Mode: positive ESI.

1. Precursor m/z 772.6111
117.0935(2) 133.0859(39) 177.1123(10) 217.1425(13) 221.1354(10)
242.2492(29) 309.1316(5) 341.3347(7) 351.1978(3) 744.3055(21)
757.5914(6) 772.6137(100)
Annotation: Tentative composition C40H86NO12+. Elutes at 15.7 min.

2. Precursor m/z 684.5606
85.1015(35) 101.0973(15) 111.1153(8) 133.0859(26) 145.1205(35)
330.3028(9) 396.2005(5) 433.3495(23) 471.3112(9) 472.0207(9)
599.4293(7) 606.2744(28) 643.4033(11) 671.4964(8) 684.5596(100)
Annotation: Tentative composition C36H78NO10+. A better scan would help confirm this. Elutes at 15.7 min.

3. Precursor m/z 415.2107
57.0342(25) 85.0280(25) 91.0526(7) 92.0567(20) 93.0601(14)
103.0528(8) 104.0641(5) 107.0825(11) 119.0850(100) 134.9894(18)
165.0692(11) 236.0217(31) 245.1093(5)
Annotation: Tentative composition C24H31O6+. Estimated probability 0.83. Elutes at 15.7 min.
Assigned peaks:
  165.0692 C13H9+
  119.0850 C9H11+
  85.0280 C4H5O2+
  57.0342 C3H5O+
Ranked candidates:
  Dimethyldibenzylidene sorbitol, Cc1ccc(C2OC3COC(c4ccc(C)c(C)c4)OC3C(C(O)CO)O2)cc1C as [M+H]+ (17%)
  CCc1ccc(C2OC3COC(c4ccc(CC)cc4)OC3C(C(O)CO)O2)cc1 as [M+H]+ (9%)
  Schizandrin, COc1cc2c(c(OC)c1OC)-c1c(cc(OC)c(OC)c1OC)CC(C)(O)C(C)C2 as [M+H-H2O]+ (7%)
  something else (67%)

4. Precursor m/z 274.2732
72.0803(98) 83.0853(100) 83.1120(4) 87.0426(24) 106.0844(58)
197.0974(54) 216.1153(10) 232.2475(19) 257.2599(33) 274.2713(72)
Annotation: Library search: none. Formula: undetermined. By mass alone: 72.0803 C4H10N+. Elutes at 15.8 min.

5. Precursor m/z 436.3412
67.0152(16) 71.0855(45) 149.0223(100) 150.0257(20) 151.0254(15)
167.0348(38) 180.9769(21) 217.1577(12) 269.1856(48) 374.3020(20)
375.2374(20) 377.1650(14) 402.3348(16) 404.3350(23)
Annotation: Ion formula C26H46NO4+; adduct and structure open. Elutes at 15.9 min.

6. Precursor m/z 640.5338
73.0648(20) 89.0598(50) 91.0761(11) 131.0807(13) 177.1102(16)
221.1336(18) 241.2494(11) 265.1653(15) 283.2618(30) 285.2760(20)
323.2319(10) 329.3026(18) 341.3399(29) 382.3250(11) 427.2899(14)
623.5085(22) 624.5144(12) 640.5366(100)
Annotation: C34H74NO9+; most likely C34H70O9 as [M+NH4]+. No structure assigned. Estimated probability 0.74. Elutes at 15.9 min.
Assigned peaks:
  640.5366 C34H74NO9+ precursor
  623.5085 C34H71O9+
  427.2899 C20H43O9+
  341.3399 C22H45O2+
  329.3026 C20H41O3+
  283.2618 C18H35O2+
  265.1653 C12H25O6+
  221.1336 C17H17+
  91.0761 C4H11O2+
  73.0648 C4H9O+
Ranked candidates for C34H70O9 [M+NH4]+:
  CCCCCCCCCCCCCCCCCCOCCOCCOCCOCCOCCOCCOCCOCCO (38%)
  CCCOCCCCC(OCCC)OCCCCCOCOCOCCCCCOC(CCCCOCCC)OCCC (5%)
  CCCCCCCCCCOCCOCCOCCOCCOCCOCCOCCOCCOCCCCCCCC (5%)
  CCCCCCCCCCCCOCCOCCOCCOCCOCCOCCOCCOCCOCCCCCC (4%)
  something else (48%)

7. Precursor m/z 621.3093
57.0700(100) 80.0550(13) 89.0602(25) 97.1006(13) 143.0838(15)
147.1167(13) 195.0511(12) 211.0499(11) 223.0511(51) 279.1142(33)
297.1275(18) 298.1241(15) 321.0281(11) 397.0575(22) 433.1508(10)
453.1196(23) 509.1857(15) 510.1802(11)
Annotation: Tentative composition C33H51O7P2+. Estimated probability 0.81. Elutes at 16.0 min.
Assigned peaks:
  509.1857 C25H35O7P2+
  453.1196 C21H27O7P2+
  433.1508 C19H31O7P2+
  397.0575 C17H19O7P2+
  321.0281 C11H15O7P2+
  297.1275 C22H17O+
  279.1142 C15H20O3P+
  223.0511 C11H12O3P+
  147.1167 C11H15+
  97.1006 C7H13+
  57.0700 C4H9+
Ranked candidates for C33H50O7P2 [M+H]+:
  CC(C)(C)c1ccc(OP2OCC3(CO2)COP(=O)(Oc2ccc(C(C)(C)C)cc2C(C)(C)C)OC3)c(C(C)(C)C)c1 (13%)
  CC(C)(C)c1ccc(OP2OCC3(CO2)COP(Oc2ccc(C(C)(C)CO)cc2C(C)(C)C)OC3)c(C(C)(C)C)c1 (in silico) (5%)
  CC(C)(C)c1ccc(OP2OCC3(CO2)COP(Oc2ccc(C(C)(C)C)cc2C(C)(C)CO)OC3)c(C(C)(C)C)c1 (in silico) (4%)
  CC(C)(C)c1ccc(OP2OCC3(CO2)COP(Oc2c(O)cc(C(C)(C)C)cc2C(C)(C)C)OC3)c(C(C)(C)C)c1 (in silico) (4%)
  something else (74%)

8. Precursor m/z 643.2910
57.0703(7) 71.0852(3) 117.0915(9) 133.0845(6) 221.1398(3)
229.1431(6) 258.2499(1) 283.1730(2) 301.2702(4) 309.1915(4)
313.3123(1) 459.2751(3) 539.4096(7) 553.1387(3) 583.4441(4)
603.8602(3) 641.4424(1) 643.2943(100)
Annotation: Tentative composition C33H50NaO7P2+. This ion alone may not settle the call. Elutes at 16.0 min.

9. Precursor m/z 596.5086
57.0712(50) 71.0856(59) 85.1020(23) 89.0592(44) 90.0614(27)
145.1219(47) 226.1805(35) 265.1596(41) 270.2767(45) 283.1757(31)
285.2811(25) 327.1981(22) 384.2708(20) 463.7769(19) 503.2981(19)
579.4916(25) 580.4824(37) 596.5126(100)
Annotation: Tentative composition C32H70NO8+. Elutes at 16.0 min.

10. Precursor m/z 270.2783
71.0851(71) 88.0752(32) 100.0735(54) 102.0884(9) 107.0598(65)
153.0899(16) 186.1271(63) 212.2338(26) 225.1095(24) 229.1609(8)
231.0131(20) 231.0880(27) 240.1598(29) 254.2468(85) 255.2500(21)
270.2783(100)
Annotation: Tentative composition C17H36NO+. Some main peaks are unassigned, so the spectrum may be mixed. Elutes at 16.2 min.

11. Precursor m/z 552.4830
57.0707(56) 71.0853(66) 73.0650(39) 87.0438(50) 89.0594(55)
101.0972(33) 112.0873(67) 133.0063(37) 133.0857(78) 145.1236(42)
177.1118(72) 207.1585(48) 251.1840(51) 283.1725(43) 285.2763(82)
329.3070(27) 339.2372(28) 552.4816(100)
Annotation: C30H66NO7+; most likely C30H62O7 as [M+NH4]+. No structure assigned. Estimated probability 0.74. Elutes at 16.2 min.
Assigned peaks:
  552.4816 C30H66NO7+ precursor
  339.2372 C16H35O7+
  251.1840 C12H27O5+
  207.1585 C10H23O4+
  87.0438 C4H7O2+
  73.0650 C4H9O+
  71.0853 C5H11+
  57.0707 C4H9+
Ranked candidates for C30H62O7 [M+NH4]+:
  CCCCCCCCCCCCCCCCCCOCCOCCOCCOCCOCCOCCO (38%)
  CCCCCCCCCCOCCOCCOCCOCCOCCOCCOCCCCCCCC (17%)
  something else (45%)

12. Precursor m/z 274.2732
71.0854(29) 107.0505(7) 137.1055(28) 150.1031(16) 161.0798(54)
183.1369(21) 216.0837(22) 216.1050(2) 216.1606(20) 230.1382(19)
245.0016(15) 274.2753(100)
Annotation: Ion formula C16H36NO2+; adduct and structure open. A better scan would help confirm this. Some main peaks are unassigned, so the spectrum may be mixed. Elutes at 16.3 min.

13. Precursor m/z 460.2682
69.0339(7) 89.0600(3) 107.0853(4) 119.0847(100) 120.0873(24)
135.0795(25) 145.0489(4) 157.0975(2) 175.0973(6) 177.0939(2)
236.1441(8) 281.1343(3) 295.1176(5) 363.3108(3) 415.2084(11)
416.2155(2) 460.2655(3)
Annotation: Ion formula C26H38NO6+; adduct and structure open. A better scan would help confirm this. Estimated probability 0.91. Elutes at 16.4 min.
Assigned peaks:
  460.2655 C26H38NO6+ precursor
  415.2084 C24H31O6+
  295.1176 C15H19O6+
  236.1441 C17H18N+
  175.0973 C8H15O4+
  145.0489 C6H9O4+
  135.0795 C9H11O+
  119.0847 C9H11+
  69.0339 C4H5O+

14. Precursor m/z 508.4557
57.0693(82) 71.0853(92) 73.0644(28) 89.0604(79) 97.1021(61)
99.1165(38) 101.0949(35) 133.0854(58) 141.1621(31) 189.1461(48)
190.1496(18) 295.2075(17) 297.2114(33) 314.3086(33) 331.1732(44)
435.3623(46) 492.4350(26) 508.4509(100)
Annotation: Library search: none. Formula: undetermined. By mass alone: 99.1165 C7H15+, 97.1021 C7H13+, 89.0604 C4H9O2+, 71.0853 C5H11+, 57.0693 C4H9+. Commonly read as 89.0604 (polyethylene glycol unit), though other structures fit. Elutes at 16.4 min.

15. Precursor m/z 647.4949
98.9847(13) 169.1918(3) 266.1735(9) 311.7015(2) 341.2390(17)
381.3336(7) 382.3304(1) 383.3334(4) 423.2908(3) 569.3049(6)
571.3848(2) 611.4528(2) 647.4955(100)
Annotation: C36H68N2NaO6+; most likely C36H68N2O6 as [M+Na]+. No structure assigned. A better scan would help confirm this. Estimated probability 0.73. Elutes at 16.5 min.
Assigned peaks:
  647.4955 C36H68N2NaO6+ precursor
  341.2390 C16H34N2NaO4+

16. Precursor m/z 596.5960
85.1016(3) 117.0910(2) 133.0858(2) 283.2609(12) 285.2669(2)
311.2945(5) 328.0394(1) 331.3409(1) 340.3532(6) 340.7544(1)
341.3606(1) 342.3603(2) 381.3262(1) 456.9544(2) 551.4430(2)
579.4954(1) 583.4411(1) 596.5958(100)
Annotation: Ion formula C38H78NO3+; adduct and structure open. A better scan would help confirm this. Elutes at 16.6 min.

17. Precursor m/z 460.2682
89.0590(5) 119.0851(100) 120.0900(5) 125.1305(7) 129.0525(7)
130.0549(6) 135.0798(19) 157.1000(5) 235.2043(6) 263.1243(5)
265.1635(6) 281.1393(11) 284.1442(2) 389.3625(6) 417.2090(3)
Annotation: Tentative composition C27H34N5O2+. A better scan would help confirm this. Estimated probability 0.64. Elutes at 16.7 min.
Assigned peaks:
  281.1393 C16H17N4O+
  157.1000 C12H13+
  135.0798 C9H11O+
  119.0851 C9H11+

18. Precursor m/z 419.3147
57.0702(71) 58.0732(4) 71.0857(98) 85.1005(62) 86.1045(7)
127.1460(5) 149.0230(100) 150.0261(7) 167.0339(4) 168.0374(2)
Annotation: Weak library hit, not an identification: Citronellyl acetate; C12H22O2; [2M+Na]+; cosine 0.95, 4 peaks. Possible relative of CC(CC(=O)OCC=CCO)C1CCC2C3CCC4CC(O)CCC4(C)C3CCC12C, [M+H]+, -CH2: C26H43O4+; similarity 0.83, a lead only. Candidate ion formulas, none certain: C26H43O4+ 0.86. The first would be C26H42O4 as [M+H]+. Assuming C26H43O4+: main product ions: 167.0339 C8H7O4+, 149.0230 C8H5O3+, 85.1005 C6H13+, 71.0857 C5H11+, 57.0702 C4H9+. Elutes at 16.8 min.

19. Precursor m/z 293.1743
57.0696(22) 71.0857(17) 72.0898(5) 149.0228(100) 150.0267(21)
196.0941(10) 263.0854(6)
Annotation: [M+H]+ of C17H24O4; a weak lead is 2-nonoxycarbonylbenzoic acid, CCCCCCCCCOC(=O)c1ccccc1C(=O)O or something close to it. Estimated probability 0.51. Elutes at 17.0 min.
Assigned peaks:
  149.0228 C8H5O3+
  71.0857 C5H11+
  57.0696 C4H9+
Ranked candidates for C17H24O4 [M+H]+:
  monoisononyl phthalate, CC(C)CCCCCCOC(=O)c1ccccc1C(=O)O (18%)
  2-nonoxycarbonylbenzoic acid, CCCCCCCCCOC(=O)c1ccccc1C(=O)O (17%)
  something else (65%)

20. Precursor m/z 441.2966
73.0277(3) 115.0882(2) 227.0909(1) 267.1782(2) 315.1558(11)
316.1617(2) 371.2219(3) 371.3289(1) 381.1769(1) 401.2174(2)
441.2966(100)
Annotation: Tentative composition C26H42NaO4+. Estimated probability 0.80. Elutes at 17.1 min.
Assigned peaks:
  441.2966 C26H42NaO4+ precursor
  315.1558 C17H24NaO4+
  73.0277 C3H5O2+
Ranked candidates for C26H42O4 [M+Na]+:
  Diisononyl phthalate, CC(C)CCCCCCOC(=O)c1ccccc1C(=O)OCCCCCCC(C)C (30%)
  Bis(3,5,5-trimethylhexyl) phthalate, CC(CCOC(=O)c1ccccc1C(=O)OCCC(C)CC(C)(C)C)CC(C)(C)C (4%)
  something else (66%)

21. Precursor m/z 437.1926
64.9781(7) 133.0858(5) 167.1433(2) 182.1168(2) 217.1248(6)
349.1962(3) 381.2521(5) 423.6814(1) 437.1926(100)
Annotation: Tentative composition C24H30NaO6+. A better scan would help confirm this. Elutes at 17.2 min.

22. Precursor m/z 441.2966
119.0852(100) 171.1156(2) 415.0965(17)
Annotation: C26H42NaO4+; most likely C26H42O4 as [M+Na]+. No structure assigned. A better scan would help confirm this. Estimated probability 0.75. Elutes at 17.2 min.
Assigned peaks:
  119.0852 C9H11+
Ranked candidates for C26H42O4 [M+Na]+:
  Diisononyl phthalate, CC(C)CCCCCCOC(=O)c1ccccc1C(=O)OCCCCCCC(C)C (24%)
  Dinonyl phthalate, CCCCCCCCCOC(=O)c1ccccc1C(=O)OCCCCCCCCC (4%)
  Di(2,6-dimethyl-4-heptyl) phthalate, CC(C)CC(CC(C)C)OC(=O)c1ccccc1C(=O)OC(CC(C)C)CC(C)C (3%)
  CCC(C)CCCCCOC(=O)c1ccccc1C(=O)OCC(C)CCC(C)CC (3%)
  Bis(3,5,5-trimethylhexyl) phthalate, CC(CCOC(=O)c1ccccc1C(=O)OCCC(C)CC(C)(C)C)CC(C)(C)C (3%)
  something else (63%)

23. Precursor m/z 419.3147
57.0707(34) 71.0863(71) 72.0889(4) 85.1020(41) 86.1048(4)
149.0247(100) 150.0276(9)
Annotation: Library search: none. Formula: undetermined. By mass alone: 85.1020 C6H13+, 71.0863 C5H11+, 57.0707 C4H9+. Elutes at 17.3 min.

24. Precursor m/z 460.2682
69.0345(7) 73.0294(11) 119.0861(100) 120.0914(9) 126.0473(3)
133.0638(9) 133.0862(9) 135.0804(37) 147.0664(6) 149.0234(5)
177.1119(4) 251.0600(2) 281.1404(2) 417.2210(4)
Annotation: Tentative composition C26H38NO6+. A better scan would help confirm this. Estimated probability 0.89. Elutes at 17.4 min.
Assigned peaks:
  149.0234 C8H5O3+
  135.0804 C9H11O+
  133.0638 C9H9O+
  119.0861 C9H11+

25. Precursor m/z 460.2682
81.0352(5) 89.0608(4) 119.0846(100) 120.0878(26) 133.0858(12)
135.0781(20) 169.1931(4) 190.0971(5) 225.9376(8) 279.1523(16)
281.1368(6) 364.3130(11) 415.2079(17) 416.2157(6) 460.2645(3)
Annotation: Ion formula C26H38NO6+; adduct and structure open. A better scan would help confirm this. Estimated probability 0.96. Elutes at 17.7 min.
Assigned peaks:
  460.2645 C26H38NO6+ precursor
  281.1368 C15H21O5+
  119.0846 C9H11+

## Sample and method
Source: Tolypocladium inflatum
Acquired on: 6545 Q-TOF LC/MS
Preparation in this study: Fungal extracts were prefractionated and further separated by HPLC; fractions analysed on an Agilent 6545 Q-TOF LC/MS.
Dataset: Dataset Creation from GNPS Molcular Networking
